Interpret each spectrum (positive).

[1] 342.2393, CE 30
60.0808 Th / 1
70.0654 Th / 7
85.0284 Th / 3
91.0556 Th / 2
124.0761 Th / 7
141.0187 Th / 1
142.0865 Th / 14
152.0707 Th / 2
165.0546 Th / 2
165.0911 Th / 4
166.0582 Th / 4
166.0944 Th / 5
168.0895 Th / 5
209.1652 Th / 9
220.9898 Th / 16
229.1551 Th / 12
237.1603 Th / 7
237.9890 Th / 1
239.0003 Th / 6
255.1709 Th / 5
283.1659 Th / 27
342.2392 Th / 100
Ion C17H32N3O4+, likely [M+H]+ of C17H31N3O4; structure open. (p = 0.79).
Assigned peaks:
  60.0808 C3H10N+
  70.0654 C4H8N+
  85.0284 C4H5O2+
  124.0761 C7H10NO+
  142.0865 C7H12NO2+
  152.0707 C8H10NO2+ (C9H22N2O2 lost)
  165.0546 C9H9O3+ (C8H23N3O lost)
  165.0911 C10H13O2+ (C7H19N3O2 lost)
  168.0895 C8H12N2O2+•
  209.1652 C12H21N2O+ (C5H11NO3 lost)
  229.1551 C11H21N2O3+ (C6H11NO lost)
  237.1603 C13H21N2O2+ (C4H11NO2 lost)
  255.1709 C13H23N2O3+ (C4H9NO lost)
  283.1659 C14H23N2O4+ (C3H9N lost)
  342.2392 C17H32N3O4+ (precursor)

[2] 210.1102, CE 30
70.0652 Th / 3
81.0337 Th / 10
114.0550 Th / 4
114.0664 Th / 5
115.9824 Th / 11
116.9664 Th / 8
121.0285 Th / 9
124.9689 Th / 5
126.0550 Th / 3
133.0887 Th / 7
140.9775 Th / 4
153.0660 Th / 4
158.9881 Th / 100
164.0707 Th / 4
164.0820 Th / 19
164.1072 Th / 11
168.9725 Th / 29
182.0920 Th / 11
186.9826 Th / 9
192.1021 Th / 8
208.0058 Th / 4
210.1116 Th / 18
The ion is C9H17NNaO3+. Another ion of the same compound would help confirm this. Much of the strong signal is not assigned to this ion.

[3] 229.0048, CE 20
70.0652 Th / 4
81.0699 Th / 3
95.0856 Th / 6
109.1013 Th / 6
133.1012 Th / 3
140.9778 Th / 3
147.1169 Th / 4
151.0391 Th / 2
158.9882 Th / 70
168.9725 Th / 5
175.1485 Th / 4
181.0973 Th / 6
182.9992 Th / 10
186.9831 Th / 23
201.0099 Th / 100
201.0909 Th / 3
Neutral losses: CO to 201.0099, CH2O2 to 182.9992.

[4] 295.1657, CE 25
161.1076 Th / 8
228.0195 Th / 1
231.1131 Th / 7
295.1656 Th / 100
Ion C15H23N2O4+, likely [M+H]+ of C15H22N2O4; structure open. This scan alone may not settle the call. (p = 0.82).
Assigned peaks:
  161.1076 C10H13N2+ (C5H10O4 lost)
  231.1131 C13H15N2O2+ (C2H8O2 lost)
  295.1656 C15H23N2O4+ (precursor)

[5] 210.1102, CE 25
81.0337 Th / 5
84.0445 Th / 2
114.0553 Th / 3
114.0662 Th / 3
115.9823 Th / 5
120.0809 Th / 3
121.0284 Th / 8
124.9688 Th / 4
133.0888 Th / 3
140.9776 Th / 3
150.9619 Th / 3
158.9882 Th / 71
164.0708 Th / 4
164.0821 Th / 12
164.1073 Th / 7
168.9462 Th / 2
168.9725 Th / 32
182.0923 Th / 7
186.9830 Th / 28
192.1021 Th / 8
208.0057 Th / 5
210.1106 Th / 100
The ion is C9H17NNaO3+. Another ion of the same compound would help confirm this.

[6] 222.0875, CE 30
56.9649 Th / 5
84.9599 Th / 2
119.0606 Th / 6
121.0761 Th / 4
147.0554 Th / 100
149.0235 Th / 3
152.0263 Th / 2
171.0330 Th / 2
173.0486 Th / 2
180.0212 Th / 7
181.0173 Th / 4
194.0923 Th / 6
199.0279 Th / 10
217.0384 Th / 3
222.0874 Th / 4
Best ion formula, uncertain: C10H12N3O3+. (p = 0.83).
Assigned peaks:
  119.0606 C7H7N2+ (C3H5NO3 lost)
  147.0554 C8H7N2O+ (C2H5NO2 lost)
  194.0923 C9H12N3O2+ (CO lost)
  222.0874 C10H12N3O3+ (precursor)

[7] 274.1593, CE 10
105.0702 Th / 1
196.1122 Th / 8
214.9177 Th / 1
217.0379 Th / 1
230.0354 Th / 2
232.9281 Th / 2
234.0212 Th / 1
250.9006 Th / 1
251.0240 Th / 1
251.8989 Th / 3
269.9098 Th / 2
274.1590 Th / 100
Ion C20H20N+, likely [M+H]+ of C20H19N; structure open.

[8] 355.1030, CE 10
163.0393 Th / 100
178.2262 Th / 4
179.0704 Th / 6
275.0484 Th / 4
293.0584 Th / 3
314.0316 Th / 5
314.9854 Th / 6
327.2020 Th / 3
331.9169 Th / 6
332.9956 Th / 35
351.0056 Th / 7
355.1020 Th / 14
Tentatively Chlorogenic Acid, O=C(C=Cc1ccc(O)c(O)c1)OC1CC(O)(C(=O)O)CC(O)C1O or a related isomer (C16H18O9, [M+H]+). (p = 0.59).
Chance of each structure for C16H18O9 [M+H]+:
  Chlorogenic Acid, O=C(C=Cc1ccc(O)c(O)c1)OC1CC(O)(C(=O)O)CC(O)C1O (0.35)
  O=C(C=Cc1ccc(O)c(O)c1)C1C(O)C(O)C(O)CC1(O)C(=O)O (0.09)
  Cryptochlorogenic acid, O=C(C=Cc1ccc(O)c(O)c1)OC1C(O)CC(O)(C(=O)O)CC1O (0.05)
  1-Caffeoylquinic acid, O=C(C=Cc1ccc(O)c(O)c1)OC1(C(=O)O)CC(O)C(O)C(O)C1 (0.04)
  O=C(C=Cc1ccc(O)c(O)c1)OC(=O)C1(O)CC(O)C(O)C(O)C1 (0.04)
  other (0.43)
Assigned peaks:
  163.0393 C9H7O3+ (C7H12O6 lost)
  179.0704 C10H11O3+ (C6H8O6 lost)
  355.1020 C16H19O9+ (precursor)

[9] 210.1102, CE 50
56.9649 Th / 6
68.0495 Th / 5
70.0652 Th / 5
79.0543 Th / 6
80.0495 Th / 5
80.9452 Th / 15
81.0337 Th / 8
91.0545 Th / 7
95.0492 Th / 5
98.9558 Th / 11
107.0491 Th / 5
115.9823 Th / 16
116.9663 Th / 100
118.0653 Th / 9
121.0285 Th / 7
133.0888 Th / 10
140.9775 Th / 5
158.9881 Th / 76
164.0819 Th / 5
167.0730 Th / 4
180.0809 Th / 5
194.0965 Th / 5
The ion is C9H17NNaO3+. Another ion of the same compound would help confirm this. Much of the strong signal is not assigned to this ion.

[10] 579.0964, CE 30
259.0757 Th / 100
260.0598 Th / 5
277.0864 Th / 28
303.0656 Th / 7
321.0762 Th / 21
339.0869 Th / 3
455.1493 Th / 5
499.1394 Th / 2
Tentative formulas, best first: C21H27N2O13S2+ (100% of fragment height).

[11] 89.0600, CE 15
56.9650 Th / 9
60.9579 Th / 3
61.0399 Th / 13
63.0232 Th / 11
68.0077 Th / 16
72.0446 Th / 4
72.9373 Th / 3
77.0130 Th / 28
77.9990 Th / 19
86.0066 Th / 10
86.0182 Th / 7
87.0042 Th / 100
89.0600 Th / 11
Best ion formula, uncertain: C4H9O2+. May be an in-source fragment. Much of the strong signal is not assigned to this ion.

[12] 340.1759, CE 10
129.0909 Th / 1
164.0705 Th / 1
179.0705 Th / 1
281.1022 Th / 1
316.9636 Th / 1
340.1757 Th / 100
Ion C17H26NO6+, likely [M+H]+ of C17H25NO6; structure open. (p = 0.82).
Assigned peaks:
  129.0909 C7H13O2+
  164.0705 C9H10NO2+ (C8H16O4 lost)
  179.0705 C10H11O3+ (C7H15NO3 lost)
  281.1022 C14H17O6+ (C3H9N lost)
  340.1757 C17H26NO6+ (precursor)

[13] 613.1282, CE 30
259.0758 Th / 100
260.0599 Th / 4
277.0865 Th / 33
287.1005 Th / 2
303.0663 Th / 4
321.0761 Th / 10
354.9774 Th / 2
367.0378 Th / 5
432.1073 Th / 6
Tentative formulas, best first: C32H25N2O9S+ (93% of fragment height).

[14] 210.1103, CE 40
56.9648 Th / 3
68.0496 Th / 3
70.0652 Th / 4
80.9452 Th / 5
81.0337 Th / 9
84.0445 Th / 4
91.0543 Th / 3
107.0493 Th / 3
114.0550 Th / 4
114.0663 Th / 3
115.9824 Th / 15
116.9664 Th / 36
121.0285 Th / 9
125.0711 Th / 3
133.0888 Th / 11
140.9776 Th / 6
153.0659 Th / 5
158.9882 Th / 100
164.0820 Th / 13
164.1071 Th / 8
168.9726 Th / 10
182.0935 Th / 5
The ion is C9H17NNaO3+. Another ion of the same compound would help confirm this. Much of the strong signal is not assigned to this ion.

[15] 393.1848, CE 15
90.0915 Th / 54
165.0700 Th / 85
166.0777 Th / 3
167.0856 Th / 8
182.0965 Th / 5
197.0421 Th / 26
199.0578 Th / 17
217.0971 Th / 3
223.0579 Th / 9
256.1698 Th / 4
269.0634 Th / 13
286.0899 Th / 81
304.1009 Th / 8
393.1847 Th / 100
Tentative formulas, best first: C20H29N2O4S+ (72% of fragment height). Fragments with one fitting formula: 90.0915 C4H12NO+.

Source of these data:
Organism listed for the study: Homo sapiens
Dataset: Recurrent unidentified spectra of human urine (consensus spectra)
